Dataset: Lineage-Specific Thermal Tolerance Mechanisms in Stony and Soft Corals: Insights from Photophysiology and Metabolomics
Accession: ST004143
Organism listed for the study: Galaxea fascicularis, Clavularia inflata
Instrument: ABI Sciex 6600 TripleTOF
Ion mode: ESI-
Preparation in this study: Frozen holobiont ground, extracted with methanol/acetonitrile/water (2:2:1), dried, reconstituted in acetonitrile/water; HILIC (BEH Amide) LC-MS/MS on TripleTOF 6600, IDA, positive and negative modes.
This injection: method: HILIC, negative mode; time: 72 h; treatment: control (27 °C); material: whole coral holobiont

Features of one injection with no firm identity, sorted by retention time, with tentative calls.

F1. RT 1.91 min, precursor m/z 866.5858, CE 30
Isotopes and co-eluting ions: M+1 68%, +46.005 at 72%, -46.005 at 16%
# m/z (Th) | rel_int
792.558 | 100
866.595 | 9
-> Best ion formula, uncertain: C48H83NO10P-. The selected precursor is its M+2 isotope peak.

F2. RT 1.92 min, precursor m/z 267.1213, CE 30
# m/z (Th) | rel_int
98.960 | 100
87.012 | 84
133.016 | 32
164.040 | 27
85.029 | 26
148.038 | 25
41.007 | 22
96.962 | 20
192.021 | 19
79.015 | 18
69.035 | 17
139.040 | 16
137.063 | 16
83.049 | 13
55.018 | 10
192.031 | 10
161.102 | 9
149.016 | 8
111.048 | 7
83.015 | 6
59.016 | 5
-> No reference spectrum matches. No formula scored well. Low-mass fragments fit 83.015 C4H3O2-, 55.018 C3H3O-. The spectrum may be mixed.

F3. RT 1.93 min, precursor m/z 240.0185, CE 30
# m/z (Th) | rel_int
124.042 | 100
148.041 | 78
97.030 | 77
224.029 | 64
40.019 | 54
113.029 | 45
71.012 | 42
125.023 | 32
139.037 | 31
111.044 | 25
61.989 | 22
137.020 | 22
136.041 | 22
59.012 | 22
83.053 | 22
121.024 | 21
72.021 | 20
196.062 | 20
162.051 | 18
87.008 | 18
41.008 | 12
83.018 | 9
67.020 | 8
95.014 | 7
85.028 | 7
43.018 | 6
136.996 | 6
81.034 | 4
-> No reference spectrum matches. No formula scored well. Low-mass fragments fit 95.014 C5H3O2-, 87.008 C3H3O3-, 67.020 C4H3O-, 59.012 C2H3O2-, 43.018 C2H3O-, 40.019 C2H2N-. The spectrum may be mixed.

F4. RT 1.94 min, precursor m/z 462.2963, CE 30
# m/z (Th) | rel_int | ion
148.008 | 100 | 
462.298 | 37 | precursor
70.031 | 5 | C3H4NO-
405.276 | 4 | C21H42O5P- (loss of C2H3NO)
-> C23H45NO6P-; most likely C23H46NO6P as [M-H]-. No structure assigned. Class: Glycerophospholipids. A better scan would help confirm this. Estimated probability 0.92.

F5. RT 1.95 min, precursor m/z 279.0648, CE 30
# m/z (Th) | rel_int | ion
202.018 | 100 | C7H8NO4S- (loss of C2H7NO2)
94.030 | 34 | C5H4NO- (loss of C4H11NO5S)
252.056 | 17 | C8H14NO6S- (loss of HCN)
136.006 | 14 | C3H6NO3S- (loss of C6H9NO3)
220.029 | 11 | C7H10NO5S- (loss of C2H5NO)
164.038 | 10 | C5H10NO3S- (loss of C4H5NO3)
234.046 | 8 | C8H12NO5S- (loss of CH3NO)
80.964 | 7 | HO3S- (loss of C9H14N2O3)
-> Best ion formula, uncertain: C9H15N2O6S-. Estimated probability 0.76.

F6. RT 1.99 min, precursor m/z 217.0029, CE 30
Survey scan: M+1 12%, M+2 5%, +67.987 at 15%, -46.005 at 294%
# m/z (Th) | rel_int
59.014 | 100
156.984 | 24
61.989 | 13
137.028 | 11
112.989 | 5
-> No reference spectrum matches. Ranked ion formulas (unconfirmed): C5H5N4O4S-, score 0.85. Low-mass fragments fit 59.014 C2H3O2-.

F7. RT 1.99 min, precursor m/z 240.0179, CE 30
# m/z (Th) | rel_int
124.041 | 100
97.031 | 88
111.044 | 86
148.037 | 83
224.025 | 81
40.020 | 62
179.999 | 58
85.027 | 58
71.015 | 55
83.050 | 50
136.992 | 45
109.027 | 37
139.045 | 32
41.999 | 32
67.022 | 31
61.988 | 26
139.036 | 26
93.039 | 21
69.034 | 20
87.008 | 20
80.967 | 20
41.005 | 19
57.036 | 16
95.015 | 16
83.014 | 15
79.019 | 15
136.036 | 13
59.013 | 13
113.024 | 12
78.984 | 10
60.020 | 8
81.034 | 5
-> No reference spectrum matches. No formula scored well. Low-mass fragments fit 97.031 C5H5O2-, 87.008 C3H3O3-, 59.013 C2H3O2-, 40.020 C2H2N-. The spectrum may be mixed.

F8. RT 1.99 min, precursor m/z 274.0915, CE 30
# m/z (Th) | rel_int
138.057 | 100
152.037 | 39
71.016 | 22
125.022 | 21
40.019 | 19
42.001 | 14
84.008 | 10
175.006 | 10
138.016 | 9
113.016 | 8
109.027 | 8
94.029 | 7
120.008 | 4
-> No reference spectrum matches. No formula scored well. Low-mass fragments fit 84.008 C3H2NO2-, 40.019 C2H2N-.

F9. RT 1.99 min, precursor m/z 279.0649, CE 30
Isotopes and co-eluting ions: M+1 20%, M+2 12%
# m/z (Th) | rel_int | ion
202.018 | 100 | C7H8NO4S- (loss of C2H7NO2)
94.029 | 34 | C5H4NO- (loss of C4H11NO5S)
252.055 | 29 | C8H14NO6S- (loss of HCN)
220.026 | 16 | 
136.008 | 14 | C3H6NO3S- (loss of C6H9NO3)
164.038 | 8 | C5H10NO3S- (loss of C4H5NO3)
-> Best ion formula, uncertain: C9H15N2O6S-. Estimated probability 0.76.

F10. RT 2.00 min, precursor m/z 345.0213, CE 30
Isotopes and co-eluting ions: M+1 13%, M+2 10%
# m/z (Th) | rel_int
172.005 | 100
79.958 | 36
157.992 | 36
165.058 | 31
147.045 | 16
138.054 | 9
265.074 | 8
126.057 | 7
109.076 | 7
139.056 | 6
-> The ion at 172.005 would be the monomer if this is a proton-bound dimer. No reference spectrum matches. Ranked ion formulas (unconfirmed): C12H13N2O6S2-, score 0.64. If right, neutral C12H14N2O6S2, [M-H]-. Under C12H13N2O6S2-: assigned ions: 157.992 C5H4NO3S-, 147.045 C9H7O2-, 138.054 C7H8NO2-, 126.057 C6H8NO2-, 109.076 C6H9N2-.

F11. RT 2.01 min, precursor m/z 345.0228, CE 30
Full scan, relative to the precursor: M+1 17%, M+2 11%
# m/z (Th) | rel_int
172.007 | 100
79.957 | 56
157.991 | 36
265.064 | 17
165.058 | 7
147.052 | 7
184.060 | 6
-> The ion at 172.007 would be the monomer if this is a proton-bound dimer. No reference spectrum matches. Ranked ion formulas (unconfirmed): C12H13N2O6S2-, score 0.09.

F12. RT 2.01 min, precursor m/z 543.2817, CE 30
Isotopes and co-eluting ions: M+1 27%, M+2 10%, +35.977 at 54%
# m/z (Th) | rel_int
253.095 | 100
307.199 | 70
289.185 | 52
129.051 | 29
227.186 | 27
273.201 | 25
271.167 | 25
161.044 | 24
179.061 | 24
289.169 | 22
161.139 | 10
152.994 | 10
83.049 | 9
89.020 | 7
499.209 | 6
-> Best ion formula, uncertain: C27H43O11-. A better scan would help confirm this.

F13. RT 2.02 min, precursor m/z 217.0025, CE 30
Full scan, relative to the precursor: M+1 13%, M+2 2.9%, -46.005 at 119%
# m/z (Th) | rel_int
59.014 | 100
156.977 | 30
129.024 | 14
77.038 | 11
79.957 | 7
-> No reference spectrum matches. Ranked ion formulas (unconfirmed): C5H5N4O4S-, score 0.46. Low-mass fragments fit 59.014 C2H3O2-.

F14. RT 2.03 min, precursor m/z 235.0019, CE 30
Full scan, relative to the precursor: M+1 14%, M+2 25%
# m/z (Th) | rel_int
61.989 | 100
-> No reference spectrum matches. Ranked ion formulas (unconfirmed): C6H7N2O6S-, score 0.52.

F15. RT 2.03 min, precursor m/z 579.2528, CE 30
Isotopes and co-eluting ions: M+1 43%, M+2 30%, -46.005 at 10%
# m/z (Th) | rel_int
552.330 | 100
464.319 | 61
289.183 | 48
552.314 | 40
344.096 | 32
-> Best ion formula, uncertain: C27H44ClO11-. Another ion of the same compound would help confirm this. Much of the strong signal is not assigned to this ion.

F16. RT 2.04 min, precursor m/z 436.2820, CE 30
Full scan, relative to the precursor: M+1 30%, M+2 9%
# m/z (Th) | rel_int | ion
436.280 | 100 | precursor
196.038 | 22 | C5H11NO5P-
140.010 | 16 | C2H7NO4P-
239.244 | 12 | 
239.228 | 7 | 
166.020 | 4 | 
256.232 | 3 | 
-> C21H43NO6P-; most likely C21H44NO6P as [M-H]-. No structure assigned. A better scan would help confirm this. Estimated probability 0.93.
